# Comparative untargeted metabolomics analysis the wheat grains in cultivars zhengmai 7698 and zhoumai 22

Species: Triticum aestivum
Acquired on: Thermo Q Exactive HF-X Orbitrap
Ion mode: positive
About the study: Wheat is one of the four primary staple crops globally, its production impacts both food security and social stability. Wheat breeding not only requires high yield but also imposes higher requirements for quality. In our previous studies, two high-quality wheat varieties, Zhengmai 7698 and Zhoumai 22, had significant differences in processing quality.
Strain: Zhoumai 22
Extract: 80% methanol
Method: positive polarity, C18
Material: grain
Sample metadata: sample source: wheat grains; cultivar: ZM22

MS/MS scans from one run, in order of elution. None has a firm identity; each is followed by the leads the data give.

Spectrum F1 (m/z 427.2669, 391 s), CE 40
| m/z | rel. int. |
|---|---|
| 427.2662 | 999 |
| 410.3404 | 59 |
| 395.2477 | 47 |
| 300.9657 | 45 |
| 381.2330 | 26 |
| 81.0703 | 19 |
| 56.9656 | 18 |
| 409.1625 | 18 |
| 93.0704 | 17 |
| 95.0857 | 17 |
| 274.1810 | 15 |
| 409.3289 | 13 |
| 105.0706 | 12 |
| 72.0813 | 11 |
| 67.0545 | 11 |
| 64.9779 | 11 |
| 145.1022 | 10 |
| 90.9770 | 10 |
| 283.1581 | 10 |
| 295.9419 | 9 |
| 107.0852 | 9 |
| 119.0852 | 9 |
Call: Tentative composition C21H40NaO7+. A better scan would help confirm this. The spectrum may be mixed.

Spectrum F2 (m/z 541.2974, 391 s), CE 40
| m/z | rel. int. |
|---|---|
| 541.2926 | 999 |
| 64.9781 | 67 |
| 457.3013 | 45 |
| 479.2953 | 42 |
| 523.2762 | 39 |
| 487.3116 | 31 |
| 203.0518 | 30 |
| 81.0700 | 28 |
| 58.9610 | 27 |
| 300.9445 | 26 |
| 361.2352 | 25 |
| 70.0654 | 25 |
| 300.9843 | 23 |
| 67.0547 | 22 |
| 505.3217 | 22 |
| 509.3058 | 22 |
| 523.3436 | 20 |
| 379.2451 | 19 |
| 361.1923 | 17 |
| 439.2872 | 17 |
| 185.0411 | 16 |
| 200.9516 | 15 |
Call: Neutral losses: HCl to 505.3217, C6H10O5 to 379.2451, C6H12O6 to 361.2352. Fragments with one fitting formula: 81.0700 C6H9+, 70.0654 C4H8N+, 67.0547 C5H7+. Commonly read as 70.0654 (proline immonium), though other structures fit. No confident formula. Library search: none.

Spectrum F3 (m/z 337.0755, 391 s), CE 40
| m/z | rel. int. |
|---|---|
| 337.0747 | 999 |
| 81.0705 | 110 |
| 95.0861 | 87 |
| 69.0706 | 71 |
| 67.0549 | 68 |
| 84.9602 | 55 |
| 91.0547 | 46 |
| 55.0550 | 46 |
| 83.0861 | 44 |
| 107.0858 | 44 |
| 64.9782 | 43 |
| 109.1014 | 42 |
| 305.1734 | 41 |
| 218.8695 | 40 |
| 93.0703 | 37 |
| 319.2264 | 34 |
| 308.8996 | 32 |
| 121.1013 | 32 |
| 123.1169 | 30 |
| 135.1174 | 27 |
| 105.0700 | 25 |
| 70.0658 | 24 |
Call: Fragments with one fitting formula: 135.1174 C10H15+, 123.1169 C9H15+, 121.1013 C9H13+, 109.1014 C8H13+, 107.0858 C8H11+, 105.0700 C8H9+, 95.0861 C7H11+, 93.0703 C7H9+, 91.0547 C7H7+, 83.0861 C6H11+, 81.0705 C6H9+, 70.0658 C4H8N+, 69.0706 C5H9+, 67.0549 C5H7+, 55.0550 C4H7+. Commonly read as 91.0547 (benzyl or tropylium), 70.0658 (proline immonium), though other structures fit. No confident formula. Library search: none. The spectrum may be mixed.

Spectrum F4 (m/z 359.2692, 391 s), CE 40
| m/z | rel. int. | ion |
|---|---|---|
| 359.2696 | 999 | C22H35N2O2+ (precursor) |
| 342.2419 | 327 |  |
| 201.0913 | 194 | C13H13O2+ |
| 72.0814 | 192 | C4H10N+ |
| 147.0804 | 182 | C10H11O+ |
| 70.0658 | 175 | C4H8N+ |
| 145.0649 | 168 | C10H9O+ |
| 175.0755 | 162 | C11H11O2+ |
| 271.1692 | 161 | C18H23O2+ (loss of C4H12N2) |
| 330.2436 | 99 | C21H32NO2+ (loss of CH3N) |
| 67.0550 | 98 | C5H7+ |
| 129.0700 | 80 | C10H9+ |
| 81.0705 | 77 | C6H9+ |
| 95.0859 | 75 | C7H11+ |
| 159.0806 | 72 | C11H11O+ |
| 79.0551 | 62 | C6H7+ |
| 243.1741 | 62 | C17H23O+ |
| 173.0962 | 59 | C12H13O+ |
| 109.1014 | 59 | C8H13+ |
| 245.1901 | 55 | C17H25O+ |
| 253.1596 | 54 |  |
| 93.0704 | 53 | C7H9+ |
Call: Tentative composition C22H35N2O2+.

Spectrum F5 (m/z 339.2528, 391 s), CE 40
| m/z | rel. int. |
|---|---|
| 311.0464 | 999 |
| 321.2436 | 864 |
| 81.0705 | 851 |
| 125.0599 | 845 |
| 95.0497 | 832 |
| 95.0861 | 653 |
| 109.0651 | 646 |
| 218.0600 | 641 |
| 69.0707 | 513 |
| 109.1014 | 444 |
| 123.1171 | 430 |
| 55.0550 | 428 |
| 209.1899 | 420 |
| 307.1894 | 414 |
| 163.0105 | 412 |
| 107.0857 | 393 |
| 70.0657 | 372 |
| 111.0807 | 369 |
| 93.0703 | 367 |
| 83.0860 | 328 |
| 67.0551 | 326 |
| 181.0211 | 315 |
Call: Neutral losses: H2O to 321.2436. Fragments with one fitting formula: 125.0599 C7H9O2+, 123.1171 C9H15+, 111.0807 C7H11O+, 109.1014 C8H13+, 109.0651 C7H9O+, 107.0857 C8H11+, 95.0861 C7H11+, 95.0497 C6H7O+, 93.0703 C7H9+, 83.0860 C6H11+, 81.0705 C6H9+, 70.0657 C4H8N+, 69.0707 C5H9+. Commonly read as 70.0657 (proline immonium), though other structures fit. No confident formula. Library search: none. The spectrum may be mixed.

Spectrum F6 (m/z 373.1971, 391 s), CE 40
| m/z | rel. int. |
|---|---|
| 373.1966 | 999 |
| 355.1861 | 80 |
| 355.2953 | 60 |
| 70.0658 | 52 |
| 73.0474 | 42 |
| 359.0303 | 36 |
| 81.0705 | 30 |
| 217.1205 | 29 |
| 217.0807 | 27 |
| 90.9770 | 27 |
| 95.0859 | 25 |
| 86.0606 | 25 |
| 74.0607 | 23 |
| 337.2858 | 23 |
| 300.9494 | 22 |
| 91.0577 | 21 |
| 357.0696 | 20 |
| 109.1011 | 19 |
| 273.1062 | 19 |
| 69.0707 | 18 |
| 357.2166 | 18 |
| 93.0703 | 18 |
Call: Fragments with one fitting formula: 109.1011 C8H13+, 95.0859 C7H11+, 93.0703 C7H9+, 86.0606 C4H8NO+, 81.0705 C6H9+, 74.0607 C3H8NO+, 70.0658 C4H8N+. Commonly read as 70.0658 (proline immonium), though other structures fit. No confident formula. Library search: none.

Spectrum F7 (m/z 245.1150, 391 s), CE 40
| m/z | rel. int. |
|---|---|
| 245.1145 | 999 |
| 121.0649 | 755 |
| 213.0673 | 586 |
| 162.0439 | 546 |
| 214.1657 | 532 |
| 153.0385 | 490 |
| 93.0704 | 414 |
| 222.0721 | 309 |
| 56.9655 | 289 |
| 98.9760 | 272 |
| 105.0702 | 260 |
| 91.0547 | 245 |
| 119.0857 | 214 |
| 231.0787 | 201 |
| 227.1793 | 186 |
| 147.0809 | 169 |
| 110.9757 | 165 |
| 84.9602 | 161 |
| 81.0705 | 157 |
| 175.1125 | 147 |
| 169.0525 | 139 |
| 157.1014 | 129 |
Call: Fragments with one fitting formula: 121.0649 C8H9O+, 119.0857 C9H11+, 105.0702 C8H9+, 93.0704 C7H9+, 91.0547 C7H7+, 81.0705 C6H9+. Commonly read as 91.0547 (benzyl or tropylium), though other structures fit. No confident formula. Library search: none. The spectrum may be mixed.

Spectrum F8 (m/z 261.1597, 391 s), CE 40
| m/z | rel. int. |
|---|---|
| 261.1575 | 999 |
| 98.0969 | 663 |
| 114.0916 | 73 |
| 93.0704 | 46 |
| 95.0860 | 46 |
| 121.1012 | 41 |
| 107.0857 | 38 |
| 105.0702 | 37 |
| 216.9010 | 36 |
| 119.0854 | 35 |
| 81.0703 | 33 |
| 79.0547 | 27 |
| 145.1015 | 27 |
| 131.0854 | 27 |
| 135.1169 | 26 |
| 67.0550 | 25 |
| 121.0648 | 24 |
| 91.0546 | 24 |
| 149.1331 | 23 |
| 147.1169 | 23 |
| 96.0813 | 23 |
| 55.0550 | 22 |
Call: Tentative formulas, best first: C15H21N2O2+ (score 0.74, explains 96%). Top candidate: [M+H]+ of C15H20N2O2. Under C15H21N2O2+: peaks explained: 145.1015 C11H13+, 121.1012 C9H13+, 119.0854 C9H11+, 114.0916 C6H12NO+, 107.0857 C8H11+, 105.0702 C8H9+, 98.0969 C6H12N+, 95.0860 C7H11+, 93.0704 C7H9+, 81.0703 C6H9+, 79.0547 C6H7+. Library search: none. The spectrum may be mixed.

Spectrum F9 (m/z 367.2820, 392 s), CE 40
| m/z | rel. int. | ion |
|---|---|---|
| 367.2820 | 999 | C20H40NaO4+ (precursor) |
| 275.2018 | 8 |  |
| 81.0705 | 8 | C6H9+ |
| 95.0860 | 7 | C7H11+ |
| 93.0702 | 7 | C7H9+ |
| 332.2590 | 7 |  |
| 56.9655 | 6 |  |
| 107.0858 | 6 | C8H11+ |
| 55.0550 | 6 | C4H7+ |
| 267.0624 | 5 |  |
| 105.0709 | 5 | C8H9+ |
| 67.0549 | 5 | C5H7+ |
Call: Composition C20H40NaO4+; not identified further. Another ion of the same compound would help confirm this.

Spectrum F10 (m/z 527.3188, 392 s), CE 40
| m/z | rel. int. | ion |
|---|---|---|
| 527.3196 | 999 | C26H48NaO9+ (precursor) |
| 203.0529 | 184 | C6H12NaO6+ |
| 347.2560 | 45 | C20H36NaO3+ |
| 214.9013 | 28 |  |
| 365.2693 | 18 | C22H37O4+ |
| 64.9779 | 8 |  |
| 185.0430 | 8 | C6H10NaO5+ |
| 509.3110 | 7 | C26H46NaO8+ (loss of H2O) |
| 300.9525 | 7 |  |
| 467.2717 | 7 |  |
| 214.9271 | 6 |  |
| 485.2787 | 6 |  |
Call: Likely formula C26H48O9 ([M+Na]+, ion C26H48NaO9+).

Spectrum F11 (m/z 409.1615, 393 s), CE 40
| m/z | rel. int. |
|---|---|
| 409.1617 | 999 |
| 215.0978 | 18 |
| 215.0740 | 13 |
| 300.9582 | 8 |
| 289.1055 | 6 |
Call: Tentative composition C22H26NaO6+. A better scan would help confirm this.

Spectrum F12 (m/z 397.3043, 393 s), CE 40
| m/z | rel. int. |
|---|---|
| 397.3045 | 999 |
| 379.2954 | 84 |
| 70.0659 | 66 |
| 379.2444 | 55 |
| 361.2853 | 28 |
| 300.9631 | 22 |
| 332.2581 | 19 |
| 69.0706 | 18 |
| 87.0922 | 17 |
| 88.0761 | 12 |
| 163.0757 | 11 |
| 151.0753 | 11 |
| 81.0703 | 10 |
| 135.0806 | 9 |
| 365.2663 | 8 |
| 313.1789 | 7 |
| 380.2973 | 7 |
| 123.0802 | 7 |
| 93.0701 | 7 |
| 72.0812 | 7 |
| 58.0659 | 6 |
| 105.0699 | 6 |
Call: Neutral losses: H2O to 379.2954, 2 H2O to 361.2853. Fragments with one fitting formula: 135.0806 C9H11O+, 105.0699 C8H9+, 93.0701 C7H9+, 88.0761 C4H10NO+, 87.0922 C4H11N2+, 81.0703 C6H9+, 72.0812 C4H10N+, 70.0659 C4H8N+, 69.0706 C5H9+. Commonly read as 70.0659 (proline immonium), though other structures fit. No confident formula. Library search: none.

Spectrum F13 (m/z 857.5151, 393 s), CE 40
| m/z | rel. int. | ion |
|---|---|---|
| 283.0190 | 999 | C6H13NaO9P+ |
| 213.7482 | 208 |  |
| 857.5145 | 152 | C43H79NaO13P+ (precursor) |
| 575.5059 | 141 | C37H67O4+ |
| 81.0703 | 112 | C6H9+ |
| 95.0859 | 95 | C7H11+ |
| 597.4834 | 92 |  |
| 67.0548 | 89 | C5H7+ |
| 300.9774 | 73 |  |
| 203.0536 | 54 | C6H12NaO6+ |
| 71.0863 | 53 | C5H11+ |
| 265.0078 | 49 |  |
| 79.0549 | 35 |  |
| 283.0551 | 34 |  |
| 85.1020 | 32 |  |
Call: Likely formula C43H79O13P ([M+Na]+, ion C43H79NaO13P+). Class: Glycerophospholipids. A better scan would help confirm this.

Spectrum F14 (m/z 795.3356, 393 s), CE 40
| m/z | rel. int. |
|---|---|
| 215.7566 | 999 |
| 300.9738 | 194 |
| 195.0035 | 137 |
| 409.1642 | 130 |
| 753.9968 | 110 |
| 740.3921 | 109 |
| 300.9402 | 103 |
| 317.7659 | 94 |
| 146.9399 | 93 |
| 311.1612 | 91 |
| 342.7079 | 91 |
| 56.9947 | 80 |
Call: Tentative composition C44H52NaO12+. Much of the strong signal is not assigned to this ion.

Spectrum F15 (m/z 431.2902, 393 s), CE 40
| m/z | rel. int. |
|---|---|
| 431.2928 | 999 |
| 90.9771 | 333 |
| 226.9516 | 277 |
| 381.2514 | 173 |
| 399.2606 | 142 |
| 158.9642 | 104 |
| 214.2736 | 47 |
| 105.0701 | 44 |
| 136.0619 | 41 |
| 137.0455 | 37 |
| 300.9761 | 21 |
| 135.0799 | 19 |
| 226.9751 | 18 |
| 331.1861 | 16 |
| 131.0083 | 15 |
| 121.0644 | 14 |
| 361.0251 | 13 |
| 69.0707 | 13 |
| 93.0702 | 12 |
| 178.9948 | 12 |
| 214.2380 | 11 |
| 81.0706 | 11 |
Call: Fragments with one fitting formula: 136.0619 C5H6N5+, 105.0701 C8H9+. No confident formula. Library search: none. The spectrum may be mixed.

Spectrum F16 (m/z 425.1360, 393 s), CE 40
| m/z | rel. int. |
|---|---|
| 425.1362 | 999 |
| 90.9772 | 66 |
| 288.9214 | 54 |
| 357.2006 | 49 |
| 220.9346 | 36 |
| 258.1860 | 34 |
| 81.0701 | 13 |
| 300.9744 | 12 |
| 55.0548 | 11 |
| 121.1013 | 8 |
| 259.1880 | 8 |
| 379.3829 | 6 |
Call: Composition C22H26KO6+; not identified further. Another ion of the same compound would help confirm this.

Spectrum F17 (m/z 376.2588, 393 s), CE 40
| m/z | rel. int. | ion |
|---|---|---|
| 376.2597 | 999 | C21H34N3O3+ (precursor) |
| 57.0707 | 219 | C4H9+ |
| 302.1864 | 145 | C17H24N3O2+ (loss of C4H10O) |
| 70.0658 | 116 | C4H8N+ |
| 358.3155 | 85 |  |
| 209.1289 | 82 | C11H17N2O2+ |
| 359.2692 | 80 |  |
| 292.2019 | 66 | C16H26N3O2+ (loss of C5H8O) |
| 293.1852 | 62 |  |
| 275.1756 | 52 | C16H23N2O2+ |
| 311.2772 | 41 |  |
| 340.3044 | 29 |  |
| 125.0711 | 29 | C6H9N2O+ |
| 218.1296 | 28 | C12H16N3O+ |
| 126.0553 | 26 | C6H8NO2+ |
| 358.2563 | 25 |  |
| 147.0804 | 25 | C10H11O+ |
| 300.9693 | 25 |  |
| 81.0705 | 25 | C6H9+ |
| 201.0909 | 22 | C13H13O2+ |
| 67.0549 | 20 | C5H7+ |
| 342.2442 | 19 |  |
Call: Tentative composition C21H34N3O3+.
Structure candidates for C21H33N3O3 [M+H]+, most likely first: CC(C)(C)C(=O)Nc1cc(NC(=O)C(C)(C)C)cc(NC(=O)C(C)(C)C)c1 (0.40); something else (0.60)

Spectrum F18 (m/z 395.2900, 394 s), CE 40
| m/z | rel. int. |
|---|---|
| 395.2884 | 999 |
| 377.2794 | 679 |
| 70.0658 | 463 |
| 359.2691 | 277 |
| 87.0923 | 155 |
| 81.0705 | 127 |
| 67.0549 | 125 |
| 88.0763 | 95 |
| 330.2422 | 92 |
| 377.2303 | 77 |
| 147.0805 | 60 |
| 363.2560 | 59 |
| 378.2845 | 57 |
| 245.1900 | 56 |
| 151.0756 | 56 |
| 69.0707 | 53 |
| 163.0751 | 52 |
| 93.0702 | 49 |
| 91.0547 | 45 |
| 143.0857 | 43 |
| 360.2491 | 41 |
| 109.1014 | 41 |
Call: Neutral losses: H2O to 377.2794, 2 H2O to 359.2691. Fragments with one fitting formula: 143.0857 C11H11+, 109.1014 C8H13+, 93.0702 C7H9+, 91.0547 C7H7+, 88.0763 C4H10NO+, 87.0923 C4H11N2+, 81.0705 C6H9+, 70.0658 C4H8N+, 67.0549 C5H7+. Commonly read as 70.0658 (proline immonium), though other structures fit. No confident formula. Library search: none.

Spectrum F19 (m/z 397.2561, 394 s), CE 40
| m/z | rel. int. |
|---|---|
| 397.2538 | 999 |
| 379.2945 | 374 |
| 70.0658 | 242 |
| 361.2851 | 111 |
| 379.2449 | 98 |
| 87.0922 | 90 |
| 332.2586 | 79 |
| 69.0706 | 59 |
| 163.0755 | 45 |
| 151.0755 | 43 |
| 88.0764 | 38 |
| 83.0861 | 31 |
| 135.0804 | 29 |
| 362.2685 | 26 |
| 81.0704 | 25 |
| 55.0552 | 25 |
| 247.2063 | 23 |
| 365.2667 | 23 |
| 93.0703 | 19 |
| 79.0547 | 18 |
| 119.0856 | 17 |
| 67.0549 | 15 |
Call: Fragments with one fitting formula: 135.0804 C9H11O+, 93.0703 C7H9+, 88.0764 C4H10NO+, 87.0922 C4H11N2+, 83.0861 C6H11+, 81.0704 C6H9+, 70.0658 C4H8N+, 69.0706 C5H9+. Commonly read as 70.0658 (proline immonium), though other structures fit. No confident formula. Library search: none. The spectrum may be mixed.

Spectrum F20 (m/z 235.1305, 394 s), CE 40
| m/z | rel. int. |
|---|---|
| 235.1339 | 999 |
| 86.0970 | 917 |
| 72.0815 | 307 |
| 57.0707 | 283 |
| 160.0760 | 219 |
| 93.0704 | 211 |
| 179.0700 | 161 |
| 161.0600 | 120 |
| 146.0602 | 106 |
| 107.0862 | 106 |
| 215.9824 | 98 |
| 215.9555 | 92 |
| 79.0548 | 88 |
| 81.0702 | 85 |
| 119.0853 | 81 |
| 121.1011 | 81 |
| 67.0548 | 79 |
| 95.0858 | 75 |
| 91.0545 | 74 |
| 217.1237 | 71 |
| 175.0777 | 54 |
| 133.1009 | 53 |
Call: Fragments with one fitting formula: 121.1011 C9H13+, 107.0862 C8H11+, 95.0858 C7H11+, 93.0704 C7H9+, 86.0970 C5H12N+, 81.0702 C6H9+, 79.0548 C6H7+, 72.0815 C4H10N+, 67.0548 C5H7+. Commonly read as 86.0970 (leucine or isoleucine immonium), though other structures fit. No confident formula. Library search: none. The spectrum may be mixed.

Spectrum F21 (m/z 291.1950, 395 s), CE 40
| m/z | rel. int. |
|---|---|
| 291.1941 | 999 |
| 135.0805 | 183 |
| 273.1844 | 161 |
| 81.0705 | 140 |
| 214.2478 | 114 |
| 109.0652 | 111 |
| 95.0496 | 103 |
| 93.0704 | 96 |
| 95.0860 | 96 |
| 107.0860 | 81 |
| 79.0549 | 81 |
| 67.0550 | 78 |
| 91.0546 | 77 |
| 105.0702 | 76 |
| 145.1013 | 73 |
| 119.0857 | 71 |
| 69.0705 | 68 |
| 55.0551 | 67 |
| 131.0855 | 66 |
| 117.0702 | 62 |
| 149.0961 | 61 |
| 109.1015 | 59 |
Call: Neutral losses: H2O to 273.1844. Fragments with one fitting formula: 149.0961 C10H13O+, 145.1013 C11H13+, 135.0805 C9H11O+, 131.0855 C10H11+, 119.0857 C9H11+, 117.0702 C9H9+, 109.1015 C8H13+, 109.0652 C7H9O+, 107.0860 C8H11+, 105.0702 C8H9+, 95.0860 C7H11+, 95.0496 C6H7O+, 93.0704 C7H9+, 91.0546 C7H7+, 81.0705 C6H9+, 79.0549 C6H7+, 69.0705 C5H9+, 67.0550 C5H7+. Commonly read as 91.0546 (benzyl or tropylium), though other structures fit. No confident formula. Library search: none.

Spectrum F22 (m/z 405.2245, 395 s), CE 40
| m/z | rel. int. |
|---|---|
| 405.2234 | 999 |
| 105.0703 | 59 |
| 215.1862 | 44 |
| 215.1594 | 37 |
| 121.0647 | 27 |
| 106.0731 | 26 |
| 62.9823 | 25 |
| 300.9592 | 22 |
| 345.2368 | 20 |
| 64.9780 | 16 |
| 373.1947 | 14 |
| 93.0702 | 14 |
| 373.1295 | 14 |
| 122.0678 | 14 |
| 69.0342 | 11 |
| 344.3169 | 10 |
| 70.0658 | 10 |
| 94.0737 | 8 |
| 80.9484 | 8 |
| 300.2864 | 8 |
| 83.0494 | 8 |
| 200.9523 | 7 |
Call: Fragments with one fitting formula: 121.0647 C8H9O+, 105.0703 C8H9+, 93.0702 C7H9+, 83.0494 C5H7O+, 70.0658 C4H8N+, 69.0342 C4H5O+. Commonly read as 70.0658 (proline immonium), though other structures fit. No confident formula. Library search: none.
